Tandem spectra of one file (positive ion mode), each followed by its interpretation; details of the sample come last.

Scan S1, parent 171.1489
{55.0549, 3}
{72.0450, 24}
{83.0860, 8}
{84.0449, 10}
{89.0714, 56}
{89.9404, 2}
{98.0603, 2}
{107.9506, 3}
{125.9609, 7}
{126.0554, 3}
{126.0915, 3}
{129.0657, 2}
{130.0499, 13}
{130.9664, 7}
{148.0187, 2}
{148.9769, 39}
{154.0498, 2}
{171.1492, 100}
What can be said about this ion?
Tentative composition C9H19N2O+. Confidence 0.66. It comes off at 3.4 min. Energy setting: 30.
Possible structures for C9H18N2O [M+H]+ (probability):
  40% 3-Cyclohexyl-1,1-dimethylurea, CN(C)C(=O)NC1CCCCC1
  60% other

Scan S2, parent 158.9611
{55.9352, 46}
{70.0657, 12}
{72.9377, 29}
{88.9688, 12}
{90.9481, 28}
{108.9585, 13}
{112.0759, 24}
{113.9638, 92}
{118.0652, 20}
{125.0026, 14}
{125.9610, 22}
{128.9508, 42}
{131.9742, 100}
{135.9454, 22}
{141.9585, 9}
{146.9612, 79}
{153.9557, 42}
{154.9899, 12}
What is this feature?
Reads as inorganic or metal-containing ion. Confidence 0.80. It comes off at 3.4 min. Energy setting: 30.

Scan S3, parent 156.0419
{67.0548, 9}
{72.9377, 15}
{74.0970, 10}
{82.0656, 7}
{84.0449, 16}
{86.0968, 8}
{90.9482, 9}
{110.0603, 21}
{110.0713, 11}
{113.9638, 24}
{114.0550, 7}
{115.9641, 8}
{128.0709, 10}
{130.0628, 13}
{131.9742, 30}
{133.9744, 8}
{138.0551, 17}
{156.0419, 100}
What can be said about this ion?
Tentative composition C8H7NNaO+. May be an in-source fragment. It comes off at 3.4 min. Energy setting: 30.

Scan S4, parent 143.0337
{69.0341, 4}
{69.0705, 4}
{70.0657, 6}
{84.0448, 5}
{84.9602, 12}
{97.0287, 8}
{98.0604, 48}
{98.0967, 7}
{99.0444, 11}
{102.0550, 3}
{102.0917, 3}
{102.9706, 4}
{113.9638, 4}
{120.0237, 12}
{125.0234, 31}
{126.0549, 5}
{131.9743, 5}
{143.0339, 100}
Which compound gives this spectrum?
Mass differences fit H2O to 125.0234, CO2 to 99.0444, CH2O2 to 97.0287. Small ions: 125.0234 C6H5O3+, 99.0444 C5H7O2+, 97.0287 C5H5O2+. Formula: undetermined. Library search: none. It comes off at 3.4 min. Energy setting: 30.

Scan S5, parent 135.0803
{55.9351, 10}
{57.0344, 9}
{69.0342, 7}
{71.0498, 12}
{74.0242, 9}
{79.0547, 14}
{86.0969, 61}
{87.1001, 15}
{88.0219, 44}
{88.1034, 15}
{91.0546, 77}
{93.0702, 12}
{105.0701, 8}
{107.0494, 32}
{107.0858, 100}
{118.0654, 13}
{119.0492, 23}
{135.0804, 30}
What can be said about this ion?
Mass differences fit CO to 107.0858, C2H4 to 107.0494. Small ions: 107.0858 C8H11+, 91.0546 C7H7+, 86.0969 C5H12N+. Commonly read as 91.0546 (benzyl or tropylium), 86.0969 (leucine or isoleucine immonium), though other structures fit. Formula: undetermined. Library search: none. The spectrum may be mixed. It comes off at 3.4 min. Energy setting: 30.

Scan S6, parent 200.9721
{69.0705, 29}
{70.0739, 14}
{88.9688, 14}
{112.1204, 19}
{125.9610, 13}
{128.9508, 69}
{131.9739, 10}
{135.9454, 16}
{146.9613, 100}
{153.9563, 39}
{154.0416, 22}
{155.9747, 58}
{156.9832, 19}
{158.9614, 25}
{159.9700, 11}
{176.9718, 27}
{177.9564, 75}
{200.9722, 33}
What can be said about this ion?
Reads as inorganic or metal-containing ion. Confidence 0.80. It comes off at 3.4 min. Energy setting: 30.

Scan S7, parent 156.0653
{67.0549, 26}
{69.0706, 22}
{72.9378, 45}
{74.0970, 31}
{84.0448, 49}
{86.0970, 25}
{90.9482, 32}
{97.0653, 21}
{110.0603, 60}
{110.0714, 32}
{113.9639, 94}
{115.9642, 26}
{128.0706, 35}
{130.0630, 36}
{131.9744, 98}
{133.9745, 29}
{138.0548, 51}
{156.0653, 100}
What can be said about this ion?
Mass differences fit H2O to 138.0548, CO to 128.0706, CH2O2 to 110.0603. Composition C7H10NO3+; not identified further. Another ion of the same compound would help confirm this. The spectrum may be mixed. It comes off at 3.4 min. Energy setting: 30.

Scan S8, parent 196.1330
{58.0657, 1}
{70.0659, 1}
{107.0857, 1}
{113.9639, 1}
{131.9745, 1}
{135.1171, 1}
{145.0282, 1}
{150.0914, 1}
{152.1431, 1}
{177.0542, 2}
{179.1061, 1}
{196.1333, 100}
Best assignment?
Mass differences fit NH3 to 179.1061, CO2 to 152.1431, C2H6O to 150.0914. Composition C11H18NO2+; not identified further. It comes off at 3.4 min. Energy setting: 30.

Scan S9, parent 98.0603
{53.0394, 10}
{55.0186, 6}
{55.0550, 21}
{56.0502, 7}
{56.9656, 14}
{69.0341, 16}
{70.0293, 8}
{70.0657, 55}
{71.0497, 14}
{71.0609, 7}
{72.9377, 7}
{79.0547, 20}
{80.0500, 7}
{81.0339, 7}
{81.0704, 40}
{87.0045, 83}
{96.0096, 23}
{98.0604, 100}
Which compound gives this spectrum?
Mass differences fit CO to 70.0657. Composition C5H8NO+; not identified further. May be an in-source fragment. The spectrum may be mixed. It comes off at 3.4 min. Energy setting: 30.

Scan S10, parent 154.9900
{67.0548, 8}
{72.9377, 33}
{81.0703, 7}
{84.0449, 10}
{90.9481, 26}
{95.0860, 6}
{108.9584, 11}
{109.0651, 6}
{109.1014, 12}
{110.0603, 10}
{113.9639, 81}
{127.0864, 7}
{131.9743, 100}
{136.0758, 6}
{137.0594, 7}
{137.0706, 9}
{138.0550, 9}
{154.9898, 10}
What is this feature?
Reads as inorganic or metal-containing ion. Confidence 0.80. It comes off at 3.4 min. Energy setting: 30.

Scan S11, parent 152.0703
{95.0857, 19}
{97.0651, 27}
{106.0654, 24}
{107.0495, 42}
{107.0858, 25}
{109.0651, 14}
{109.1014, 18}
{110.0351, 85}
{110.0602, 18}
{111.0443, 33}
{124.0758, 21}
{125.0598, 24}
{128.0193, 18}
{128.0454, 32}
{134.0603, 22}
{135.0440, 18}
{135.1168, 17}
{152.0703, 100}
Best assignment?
Mass differences fit H2O to 134.0603, HCN to 125.0598, CH3NO to 107.0495, CH2O2 to 106.0654. Composition C8H10NO2+; not identified further. Confidence 0.99. It comes off at 3.3 min. Energy setting: 30.

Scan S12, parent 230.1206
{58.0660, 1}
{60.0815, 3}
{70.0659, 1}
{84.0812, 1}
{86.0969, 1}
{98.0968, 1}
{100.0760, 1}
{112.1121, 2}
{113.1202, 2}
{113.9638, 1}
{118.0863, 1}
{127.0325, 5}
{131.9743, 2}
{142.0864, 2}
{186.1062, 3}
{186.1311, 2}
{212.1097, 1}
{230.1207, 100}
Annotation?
Mass differences fit H2O to 212.1097, CO2 to 186.1311. Small ions: 142.0864 C7H12NO2+, 112.1121 C7H14N+, 60.0815 C3H10N+. Formula: undetermined. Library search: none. It comes off at 3.4 min. Energy setting: 30.

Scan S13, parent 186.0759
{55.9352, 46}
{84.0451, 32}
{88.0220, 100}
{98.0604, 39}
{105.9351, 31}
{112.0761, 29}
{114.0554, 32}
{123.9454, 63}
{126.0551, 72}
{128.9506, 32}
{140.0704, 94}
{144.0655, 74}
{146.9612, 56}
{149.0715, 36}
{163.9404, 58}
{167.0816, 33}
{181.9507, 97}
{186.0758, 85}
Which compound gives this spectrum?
Mass differences fit C2H2O to 144.0655, CH2O2 to 140.0704, C2H4O2 to 126.0551. Fragments: 144.0655 C6H10NO3+, 140.0704 C7H10NO2+. Composition C8H12NO4+; not identified further. The spectrum may be mixed. It comes off at 3.4 min. Energy setting: 30.

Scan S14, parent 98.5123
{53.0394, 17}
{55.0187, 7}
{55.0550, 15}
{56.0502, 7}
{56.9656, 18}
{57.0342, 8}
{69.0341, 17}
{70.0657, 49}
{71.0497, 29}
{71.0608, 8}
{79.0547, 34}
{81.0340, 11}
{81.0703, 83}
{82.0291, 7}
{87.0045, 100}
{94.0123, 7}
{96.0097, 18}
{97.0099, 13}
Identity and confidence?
Formula: undetermined. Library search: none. The spectrum may be mixed. It comes off at 3.4 min. Energy setting: 30.

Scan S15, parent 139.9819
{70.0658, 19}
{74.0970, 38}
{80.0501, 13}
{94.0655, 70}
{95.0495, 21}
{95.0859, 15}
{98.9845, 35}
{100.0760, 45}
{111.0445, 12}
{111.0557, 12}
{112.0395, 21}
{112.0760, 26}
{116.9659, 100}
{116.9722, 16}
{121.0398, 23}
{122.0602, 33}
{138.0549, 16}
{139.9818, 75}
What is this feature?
Formula: undetermined. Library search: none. The spectrum may be mixed. It comes off at 3.3 min. Energy setting: 30.

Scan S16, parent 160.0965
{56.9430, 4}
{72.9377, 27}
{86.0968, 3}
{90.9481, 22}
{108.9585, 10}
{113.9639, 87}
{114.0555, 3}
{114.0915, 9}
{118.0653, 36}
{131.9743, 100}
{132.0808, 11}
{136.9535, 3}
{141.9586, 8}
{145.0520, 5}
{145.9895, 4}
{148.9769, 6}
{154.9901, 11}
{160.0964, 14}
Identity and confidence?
Tentative composition C7H14NO3+. Much of the strong signal is not assigned to this ion. The spectrum may be mixed. It comes off at 3.3 min. Energy setting: 30.

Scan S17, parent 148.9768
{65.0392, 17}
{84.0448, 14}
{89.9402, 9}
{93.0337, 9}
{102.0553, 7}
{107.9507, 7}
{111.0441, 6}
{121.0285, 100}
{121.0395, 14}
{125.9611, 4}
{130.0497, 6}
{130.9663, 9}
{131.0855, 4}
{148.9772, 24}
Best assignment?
Formula: undetermined. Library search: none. The spectrum may be mixed. It comes off at 3.4 min. Energy setting: 30.

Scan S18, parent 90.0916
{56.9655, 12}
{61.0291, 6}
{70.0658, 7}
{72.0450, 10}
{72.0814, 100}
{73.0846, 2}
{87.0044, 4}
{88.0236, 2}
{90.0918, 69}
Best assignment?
Mass differences fit H2O to 72.0814. [M+H]+ of C4H11NO; best candidate, uncertain: Dimethylethanolamine, CN(C)CCO. Confidence 0.57. The spectrum may be mixed. It comes off at 3.4 min. Energy setting: 30.
Possible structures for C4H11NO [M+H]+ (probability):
  57% Dimethylethanolamine, CN(C)CCO
  43% other

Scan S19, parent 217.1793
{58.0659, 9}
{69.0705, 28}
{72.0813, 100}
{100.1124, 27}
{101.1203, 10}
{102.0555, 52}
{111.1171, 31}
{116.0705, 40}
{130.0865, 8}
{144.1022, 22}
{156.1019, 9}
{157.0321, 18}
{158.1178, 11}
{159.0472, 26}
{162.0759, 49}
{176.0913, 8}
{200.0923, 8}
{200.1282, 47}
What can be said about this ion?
Tentative composition C12H25O3+. This scan alone may not settle the call. Much of the strong signal is not assigned to this ion. It comes off at 3.4 min. Energy setting: 30.

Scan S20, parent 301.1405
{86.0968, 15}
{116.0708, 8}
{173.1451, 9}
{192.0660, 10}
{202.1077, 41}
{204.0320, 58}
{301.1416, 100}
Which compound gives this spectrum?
Small ions: 116.0708 C5H10NO2+, 86.0968 C5H12N+. Commonly read as 86.0968 (leucine or isoleucine immonium), though other structures fit. Formula: undetermined. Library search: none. It comes off at 3.4 min. Energy setting: 30.

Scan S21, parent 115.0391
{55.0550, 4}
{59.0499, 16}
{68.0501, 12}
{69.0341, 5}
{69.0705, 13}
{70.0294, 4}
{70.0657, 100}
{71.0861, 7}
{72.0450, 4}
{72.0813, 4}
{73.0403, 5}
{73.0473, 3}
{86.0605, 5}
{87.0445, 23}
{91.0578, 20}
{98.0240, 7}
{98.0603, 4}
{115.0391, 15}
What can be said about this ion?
Small ions: 87.0445 C4H7O2+, 73.0403 C2H5N2O+, 69.0341 C4H5O+. Formula: undetermined. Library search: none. The spectrum may be mixed. It comes off at 3.4 min. Energy setting: 30.

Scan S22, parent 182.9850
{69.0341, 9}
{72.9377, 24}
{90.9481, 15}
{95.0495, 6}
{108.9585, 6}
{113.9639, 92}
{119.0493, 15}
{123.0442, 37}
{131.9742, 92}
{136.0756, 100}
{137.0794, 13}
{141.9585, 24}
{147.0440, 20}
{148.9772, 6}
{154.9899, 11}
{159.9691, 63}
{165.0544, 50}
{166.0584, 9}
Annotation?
Mass differences fit CO to 154.9899. Formula: undetermined. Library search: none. It comes off at 3.4 min. Energy setting: 30.

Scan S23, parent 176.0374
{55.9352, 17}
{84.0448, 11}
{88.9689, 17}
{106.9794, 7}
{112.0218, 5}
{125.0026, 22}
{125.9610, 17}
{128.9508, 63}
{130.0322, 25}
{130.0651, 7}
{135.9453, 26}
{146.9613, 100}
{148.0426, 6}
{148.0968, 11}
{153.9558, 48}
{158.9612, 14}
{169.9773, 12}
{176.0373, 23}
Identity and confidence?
Tentative composition C6H10NO3S+. The call may need more than this one scan. Much of the strong signal is not assigned to this ion. The spectrum may be mixed. It comes off at 3.4 min. Energy setting: 30.

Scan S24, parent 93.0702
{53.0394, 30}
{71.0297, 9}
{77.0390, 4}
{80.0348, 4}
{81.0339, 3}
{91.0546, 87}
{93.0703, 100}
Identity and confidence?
Assigned ions: 77.0390 C6H5+, 53.0394 C4H5+. Composition C7H9+; not identified further. It comes off at 3.4 min. Energy setting: 30.

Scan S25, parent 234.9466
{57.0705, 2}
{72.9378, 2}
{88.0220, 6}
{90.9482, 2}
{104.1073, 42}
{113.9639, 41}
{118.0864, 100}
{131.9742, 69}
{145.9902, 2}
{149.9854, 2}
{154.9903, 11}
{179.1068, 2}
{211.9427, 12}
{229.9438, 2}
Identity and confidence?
Reads as inorganic or metal-containing ion. Confidence 0.80. The spectrum may be mixed. It comes off at 3.4 min. Energy setting: 30.

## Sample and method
Organism or sample type: Mus musculus
Acquired on: Thermo Q Exactive Orbitrap
Run details: time: day 21 after surgery; strain: C57BL/6; treatment: sham surgery; material: kidney; method: positive mode
Project: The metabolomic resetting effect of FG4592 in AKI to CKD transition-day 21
